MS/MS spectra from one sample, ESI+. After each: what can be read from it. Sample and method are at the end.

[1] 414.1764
above 50% of base peak	127.0381 [C6H7O3+]
15-50%	85.0282 [C4H5O2+] / 87.0081 [C3H3O3+] / 103.0753 [C5H11O2+] / 105.0170 / 109.0289 [C6H5O2+] / 127.0750 [C7H11O2+] / 145.0482 / 152.0708 [C8H10NO2+] / 159.0282 [C6H7O5+] / 231.0500 [C9H11O7+]
below 15%	99.0441 [C5H7O2+] / 128.0417 / 189.0403
Identity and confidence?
Best ion formula, uncertain: C19H28NO9+. It comes off at 3.3 min.

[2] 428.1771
above 50% of base peak	127.0387 [C6H7O3+] / 389.1422
15-50%	103.0750 [C5H11O2+] / 109.0277 [C6H5O2+] / 145.0489 [C6H9O4+] / 159.0297 / 231.0492 [C9H11O7+] / 347.1312 [C15H23O9+]
below 15%	85.0289 [C4H5O2+] / 87.0070 [C3H3O3+] / 105.0177 [C3H5O4+] / 127.0747 [C7H11O2+] / 147.0273 / 163.0963 [C7H15O4+]
Identity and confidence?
Best ion formula, uncertain: C16H30NO12+. This ion alone may not settle the call. It comes off at 3.3 min.

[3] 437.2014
above 50% of base peak	153.1267 [C10H17O+]
15-50%	135.1155
below 15%	81.0710 / 93.0723 / 107.0879 / 109.1006 [C8H13+] / 127.0375 / 133.0650 [C9H9O+] / 136.1192 / 145.0499 [C6H9O4+] / 147.0470 / 154.1336 / 167.0672 / 289.0558
Which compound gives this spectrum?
Best ion formula, uncertain: C19H33O11+. This ion alone may not settle the call. It comes off at 3.4 min.

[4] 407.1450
above 50% of base peak	297.0861 [C16H13N2O4+] / 315.0974 [C16H15N2O5+] / 339.0982 [C18H15N2O5+]
15-50%	178.0510 / 188.0342 [C10H6NO3+] / 203.0522 / 269.0926 [C15H13N2O3+] / 273.0854 [C14H13N2O4+] / 279.0796 / 293.0914 [C17H13N2O3+] / 298.0898 / 311.1009 [C17H15N2O4+] / 343.1315 / 389.1351 [C19H21N2O7+]
What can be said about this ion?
C19H23N2O8+; most likely C19H22N2O8 as [M+H]+. No structure assigned. It comes off at 3.5 min.

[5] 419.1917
above 50% of base peak	153.1276 [C10H17O+]
15-50%	127.0392 [C6H7O3+] / 135.1170 [C10H15+] / 242.1134 [C12H18O5+•]
below 15%	107.0856 [C8H11+] / 109.0274 [C6H5O2+] / 145.0516 / 147.0794 [C10H11O+] / 154.1292 / 159.0280 [C6H7O5+] / 165.1273 [C11H17O+] / 173.0960 [C12H13O+] / 231.0521 / 243.1368 [C16H19O2+]
What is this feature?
C19H31O10+; most likely C19H30O10 as [M+H]+. No structure assigned. It comes off at 3.5 min.
Structure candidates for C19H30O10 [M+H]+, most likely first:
- 0.06 CC(C)C1=CC(OC2OC(COC(=O)CC(=O)O)C(O)C(O)C2O)C(C)(O)CC1
- 0.05 CC(C)C1=C(OC2OC(COC(=O)CC(=O)O)C(O)C(O)C2O)CC(C)(O)CC1
- 0.89 other

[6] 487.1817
above 50% of base peak	247.0961 [C14H15O4+]
15-50%	205.0496 [C11H9O4+] / 248.0998 / 289.1068 [C16H17O5+]
below 15%	163.0385 [C9H7O3+] / 206.0520 / 217.0487 / 219.1010 [C13H15O3+] / 229.0853 / 261.1117 / 271.0961 / 290.1097 / 307.1174
Best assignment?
C22H31O12+; most likely C22H30O12 as [M+H]+. No structure assigned. It comes off at 3.5 min.
Structure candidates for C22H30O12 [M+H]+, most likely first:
- 0.12 CC(C)(O)CC(O)Oc1c(CCC(=O)O)c(OC2OC(CO)C(O)C(O)C2O)cc2occc12
- 0.06 CC(C)(O)C(O)COc1c(OC2OC(CO)C(O)C(O)C2O)c(CCC(=O)O)cc2ccoc12 (in silico)
- 0.82 other

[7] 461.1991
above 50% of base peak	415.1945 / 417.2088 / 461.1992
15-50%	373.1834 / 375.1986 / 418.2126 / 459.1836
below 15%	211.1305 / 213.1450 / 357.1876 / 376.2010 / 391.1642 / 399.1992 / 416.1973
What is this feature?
Precursor loses CO2 to 417.2088, CH2O2 to 415.1945, C3H2O3 to 375.1986. Ranked ion formulas (unconfirmed): C23H27F2N4O4+, score 0.17. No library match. It comes off at 3.6 min.

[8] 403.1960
above 50% of base peak	127.0383 [C6H7O3+]
15-50%	85.0299 / 87.0074 [C3H3O3+] / 99.0435 [C5H7O2+] / 109.0279 [C6H5O2+] / 137.1312 [C10H17+] / 155.1432 [C10H19O+] / 213.0374 / 231.0499 [C9H11O7+]
below 15%	81.0343 [C5H5O+] / 95.0852 [C7H11+] / 145.0500 [C6H9O4+] / 156.1476 / 239.0855
Annotation?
C19H31O9+; most likely C19H30O9 as [M+H]+. No structure assigned. It comes off at 3.6 min.
Structure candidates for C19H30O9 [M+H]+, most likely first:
- 0.32 C=CC(C)(CCC=C(C)C)OC1OC(COC(=O)CC(=O)O)C(O)C(O)C1O
- 0.09 CC(C)=CCCC(C)=CCOC1OC(COC(=O)CC(=O)O)C(O)C(O)C1O
- 0.59 other

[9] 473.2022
above 50% of base peak	207.0646 [C11H11O4+]
15-50%	175.0392 [C10H7O3+]
below 15%	85.0283 [C4H5O2+] / 123.1156 [C9H15+] / 127.0392 [C6H7O3+] / 133.1016 [C10H13+] / 147.0449 / 176.0422 / 177.0554 [C10H9O3+] / 207.1406 / 208.0692 / 209.1539 [C13H21O2+] / 331.1065 / 431.1899 [C20H31O10+]
Annotation?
C22H33O11+; most likely C22H32O11 as [M+H]+. No structure assigned. A better scan would help confirm this. It comes off at 3.7 min.

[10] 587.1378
above 50% of base peak	313.0701 [C17H13O6+] / 455.0939 [C21H20NaO10+] / 587.1357 [C26H28NaO14+ precursor]
15-50%	387.0399 / 405.0496 / 417.0492 / 433.1139 [C21H21O10+] / 437.0857 / 456.0993 / 489.0683 [C22H17O13+]
below 15%	369.0289 / 397.0909 / 458.0894 / 565.1524
Which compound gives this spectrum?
[M+Na]+ of C26H28O14; a weak lead is O=c1cc(-c2ccc(O)cc2)oc2c(C3OC(CO)C(O)C(O)C3OC3OC(CO)C(O)C3O)c(O)cc(O)c12 or something close to it. This ion alone may not settle the call. It comes off at 3.7 min.

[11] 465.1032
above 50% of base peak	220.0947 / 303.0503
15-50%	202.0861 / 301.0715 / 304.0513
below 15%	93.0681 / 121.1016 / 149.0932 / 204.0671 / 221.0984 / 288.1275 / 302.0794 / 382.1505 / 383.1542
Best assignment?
The ion is C21H21O12+. It comes off at 3.8 min.

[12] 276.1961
above 50% of base peak	194.1172 [C11H16NO2+] / 274.1797
15-50%	146.0959 [C10H12N+] / 147.1016 / 148.1114 [C10H14N+] / 166.1217 [C10H16NO+] / 190.0865 [C11H12NO2+] / 230.1892 [C16H24N+]
below 15%	120.0812 [C8H10N+] / 122.0960 [C8H12N+] / 172.0756 / 192.1034 / 195.1213 / 202.0869
Best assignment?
C17H26NO2+; most likely C17H25NO2 as [M+H]+. No structure assigned. It comes off at 3.8 min.

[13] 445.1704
above 50% of base peak	179.1058 [C11H15O2+] / 197.1159 [C11H17O3+]
15-50%	135.1172 [C10H15+] / 287.0538
below 15%	70.0646 / 85.0287 [C4H5O2+] / 107.0862 [C8H11+] / 130.0851 / 133.1015 [C10H13+] / 180.1113 / 198.1204 / 274.1234 / 389.1401 / 428.2628
Annotation?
Best ion formula, uncertain: C20H29O11+. It comes off at 3.8 min.

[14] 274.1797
above 50% of base peak	274.1800 [C17H24NO2+ precursor]
15-50%	146.0966 [C10H12N+] / 147.1030 [C10H13N+•] / 190.0845 / 192.1027 [C11H14NO2+]
below 15%	98.9762 / 119.0782 / 133.0882 / 158.9966 / 172.0754 [C11H10NO+] / 191.0925 [C11H13NO2+•] / 202.0845 / 226.0860 / 256.1349
What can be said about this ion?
Best ion formula, uncertain: C17H24NO2+. It comes off at 3.8 min.

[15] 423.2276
above 50% of base peak	147.0437 [C9H7O2+] / 277.1918 [C16H25N2O2+] / 423.2279 [C25H31N2O4+ precursor]
15-50%	211.1433 [C11H19N2O2+] / 379.0997
below 15%	110.0234 [C5H4NO2+] / 114.1269 [C7H16N+] / 119.0497 [C8H7O+] / 131.1534 [C7H19N2+] / 148.0460 / 175.0339 / 271.0418 / 278.1936 / 337.0902
What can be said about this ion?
C25H31N2O4+; most likely C25H30N2O4 as [M+H]+. No structure assigned. It comes off at 3.8 min.

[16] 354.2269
above 50% of base peak	130.0856 [C6H12NO2+]
below 15%	70.0649 [C4H8N+] / 105.0700 [C8H9+] / 107.0863 [C8H11+] / 121.1017 [C9H13+] / 143.0846 [C11H11+] / 147.0405 / 147.1154 / 338.2319
Which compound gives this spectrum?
Best ion formula, uncertain: C19H32NO5+. It comes off at 3.9 min.
Structure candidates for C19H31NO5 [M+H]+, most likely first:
- 0.11 CC(C)=CCCC(C)=CCOC(CO)C(=O)N1C(=O)OCC1C(C)C
- 0.04 CC=CCCC(CC1OC(=O)C1CCCCCC)OC(=O)CNC=O
- 0.85 other

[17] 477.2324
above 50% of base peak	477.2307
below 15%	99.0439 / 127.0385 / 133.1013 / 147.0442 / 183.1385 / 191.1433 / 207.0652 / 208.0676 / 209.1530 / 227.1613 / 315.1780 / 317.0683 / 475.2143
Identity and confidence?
Precursor loses C6H10O5 to 315.1780. Low-mass fragments fit 133.1013 C10H13+. Formula: undetermined. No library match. It comes off at 3.9 min.

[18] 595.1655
above 50% of base peak	287.0546 [C15H11O6+]
15-50%	288.0580
below 15%	207.0649 [C11H11O4+] / 294.2410 / 312.2538 / 330.2668 / 331.2669 / 343.0816 [C18H15O7+] / 348.2775 / 427.1025 / 445.1072 / 463.1267 / 464.1347 / 595.1630 [C27H31O15+ precursor]
Which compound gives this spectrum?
[M]+ of C27H31O15; probably Cyanidin-3-O-rutinoside, CC1OC(OCC2OC(Oc3cc4c(O)cc(O)cc4[o+]c3-c3ccc(O)c(O)c3)C(O)C(O)C2O)C(O)C(O)C1O or a near isomer. Class: Flavonoids. It comes off at 3.9 min.
Structure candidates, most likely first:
- 0.45 Cyanidin-3-O-rutinoside, CC1OC(OCC2OC(Oc3cc4c(O)cc(O)cc4[o+]c3-c3ccc(O)c(O)c3)C(O)C(O)C2O)C(O)C(O)C1O as [M]+
- 0.14 CC1OC(OC2C(CO)OC(Oc3cc4c(O)cc(O)cc4[o+]c3-c3ccc(O)c(O)c3)C(O)C2O)C(O)C(O)C1O as [M]+
- 0.05 Veronicastroside, CC1OC(OC2C(Oc3cc(O)c4c(=O)cc(-c5ccc(O)c(O)c5)oc4c3)OC(CO)C(O)C2O)C(O)C(O)C1O as [M+H]+
- 0.04 CC1OC(Oc2cc3c(O)cc(O)cc3[o+]c2-c2ccc(O)c(O)c2)C(O)C(O)C1OC1OC(CO)C(O)C(O)C1O as [M]+
- 0.32 other

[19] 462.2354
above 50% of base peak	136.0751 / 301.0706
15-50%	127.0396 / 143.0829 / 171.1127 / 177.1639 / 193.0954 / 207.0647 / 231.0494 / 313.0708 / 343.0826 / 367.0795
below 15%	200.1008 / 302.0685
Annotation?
Low-mass fragments fit 127.0396 C6H7O3+. Formula: undetermined. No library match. It comes off at 4.0 min.

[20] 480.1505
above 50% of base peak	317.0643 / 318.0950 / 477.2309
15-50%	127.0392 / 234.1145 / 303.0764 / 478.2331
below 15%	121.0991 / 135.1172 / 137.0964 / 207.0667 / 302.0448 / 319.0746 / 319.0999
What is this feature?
Best ion formula, uncertain: C22H26NO11+. It comes off at 4.0 min.

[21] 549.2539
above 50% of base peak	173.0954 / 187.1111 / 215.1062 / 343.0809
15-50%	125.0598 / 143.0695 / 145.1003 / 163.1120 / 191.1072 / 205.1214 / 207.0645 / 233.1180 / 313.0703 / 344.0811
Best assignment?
Low-mass fragments fit 163.1120 C11H15O+, 145.1003 C11H13+, 125.0598 C7H9O2+. Formula: undetermined. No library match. It comes off at 4.1 min.

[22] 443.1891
above 50% of base peak	397.1819 [C18H30NaO8+] / 399.1988 [C18H32NaO8+] / 441.1736 / 443.1886 [C19H32NaO10+ precursor]
15-50%	355.1722 [C16H28NaO7+] / 357.1879 [C16H30NaO7+] / 441.2459
below 15%	201.0360 [C6H10NaO6+] / 203.0516 [C6H12NaO6+] / 261.1817 [C15H26NaO2+] / 271.0419 [C9H12NaO8+] / 289.0532 / 398.1870 / 400.2026
Identity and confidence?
C19H32NaO10+; most likely C19H32O10 as [M+Na]+. No structure assigned. A better scan would help confirm this. It comes off at 4.2 min.

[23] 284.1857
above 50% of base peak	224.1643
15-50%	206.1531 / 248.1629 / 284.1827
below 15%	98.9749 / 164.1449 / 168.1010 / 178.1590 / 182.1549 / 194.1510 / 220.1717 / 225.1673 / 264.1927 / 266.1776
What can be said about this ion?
Precursor loses C2H4O2 to 224.1643. Ranked ion formulas (unconfirmed): C15H26NO4+, score 0.89. If right, neutral C15H25NO4, [M+H]+. Assuming C15H26NO4+: fragment formulas: 248.1629 C15H22NO2+, 224.1643 C13H22NO2+, 206.1531 C13H20NO+, 178.1590 C12H20N+, 168.1010 C9H14NO2+. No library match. It comes off at 4.4 min.

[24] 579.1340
above 50% of base peak	207.0651 [C11H11O4+] / 331.0807 [C17H15O7+]
15-50%	175.0379 [C10H7O3+] / 208.0679 / 274.1777 / 332.0854
below 15%	147.0429 [C9H7O2+] / 177.0554 [C10H9O3+] / 208.0937 / 230.1883 / 271.0595 [C15H11O5+] / 297.2422 / 333.0912 / 351.1039
Which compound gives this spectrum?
C26H27O15+; most likely C26H26O15 as [M+H]+. No structure assigned. It comes off at 4.4 min.
Structure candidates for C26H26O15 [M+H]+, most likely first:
- 0.20 tricin 7-(6-malonylglucoside), COc1cc(-c2cc(=O)c3c(O)cc(OC4OC(COC(=O)CC(=O)O)C(O)C(O)C4O)cc3o2)cc(OC)c1O
- 0.80 other

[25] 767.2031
above 50% of base peak	317.0651 [C16H13O7+]
15-50%	127.0384 [C6H7O3+] / 145.0503 [C6H9O4+] / 207.0650 [C11H11O4+] / 318.0705
below 15%	99.0443 [C5H7O2+] / 103.0401 / 109.0274 [C6H5O2+] / 137.0583 / 187.0587 [C8H11O5+] / 271.0816 [C12H15O7+] / 289.0946 / 439.2285 / 765.3412
Identity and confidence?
C34H39O20+; most likely C34H38O20 as [M+H]+. No structure assigned. It comes off at 4.4 min.
Structure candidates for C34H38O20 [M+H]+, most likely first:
- 0.11 COc1cc(-c2oc3cc(O)cc(O)c3c(=O)c2OC2OC(COC(=O)CC(C)(O)CC(=O)O)C(O)C(O)C2OC2OC(C)C(=O)C(O)C2O)ccc1O (in silico)
- 0.89 other

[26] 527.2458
above 50% of base peak	289.0527 [C9H14NaO9+] / 527.2444 [C24H40NaO11+ precursor]
15-50%	207.0646 [C11H11O4+] / 279.1944 [C17H27O3+] / 287.0374 / 483.2581 [C23H40NaO9+] / 525.2316 / 525.3018
below 15%	175.0394 [C10H7O3+] / 243.0487 [C10H11O7+] / 245.0605 [C17H9O2+] / 261.1822 [C15H26NaO2+] / 288.0401 / 290.0576
Which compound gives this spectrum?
C24H40NaO11+; most likely C24H40O11 as [M+Na]+. No structure assigned. It comes off at 4.4 min.

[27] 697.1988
above 50% of base peak	207.0658 [C11H11O4+] / 391.1028 [C19H19O9+]
15-50%	177.0544 [C10H9O3+] / 392.1047
below 15%	127.0403 / 147.0444 [C9H7O2+] / 149.0927 / 161.0589 [C10H9O2+] / 187.0643 / 208.0658 / 311.1449 / 345.1359 / 347.0713 / 695.3257
Annotation?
C31H37O18+; most likely C31H36O18 as [M+H]+. No structure assigned. A better scan would help confirm this. It comes off at 4.5 min.
Structure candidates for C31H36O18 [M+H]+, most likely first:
- 0.29 COc1cc(-c2oc3c(OC)c(O)c(OC)c(OC)c3c(=O)c2OC2OC(COC(=O)CC(C)(O)CC(=O)O)C(O)C(O)C2O)ccc1O
- 0.71 other

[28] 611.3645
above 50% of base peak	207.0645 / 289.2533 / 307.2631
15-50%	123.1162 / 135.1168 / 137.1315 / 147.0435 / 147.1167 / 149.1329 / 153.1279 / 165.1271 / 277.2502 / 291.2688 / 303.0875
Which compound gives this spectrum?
Low-mass fragments fit 153.1279 C10H17O+, 149.1329 C11H17+, 147.1167 C11H15+, 137.1315 C10H17+, 135.1168 C10H15+, 123.1162 C9H15+. Formula: undetermined. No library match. It comes off at 4.5 min.

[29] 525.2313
above 50% of base peak	525.2307 [C24H38NaO11+ precursor]
15-50%	207.0661 [C11H11O4+] / 259.1646 / 277.1772 [C15H26NaO3+] / 289.0537 / 481.2401 [C23H38NaO9+] / 523.2877
below 15%	177.0557 / 261.1808 [C15H26NaO2+] / 274.0683 [C11H14O8+•] / 287.0366 [C9H12NaO9+] / 439.2245 / 482.2483 / 507.2212 [C24H36NaO10+]
Annotation?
C24H38NaO11+; most likely C24H38O11 as [M+Na]+. No structure assigned. It comes off at 4.5 min.

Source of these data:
Source given for the study: food metagenome
Mass spectrometer: maXis
Study design: Global FoodOmics survey of fruit and vegetable metabolomes from many different foods, extracted with ethanol and profiled by untargeted LC-MS/MS. Each food item is a separate sample, with blanks and a standard mix as controls.
Sample: extract: ethanol; method: dilution 1x; material: lime leaf
Project: GFOP - Food - Plate16 fruit/veg
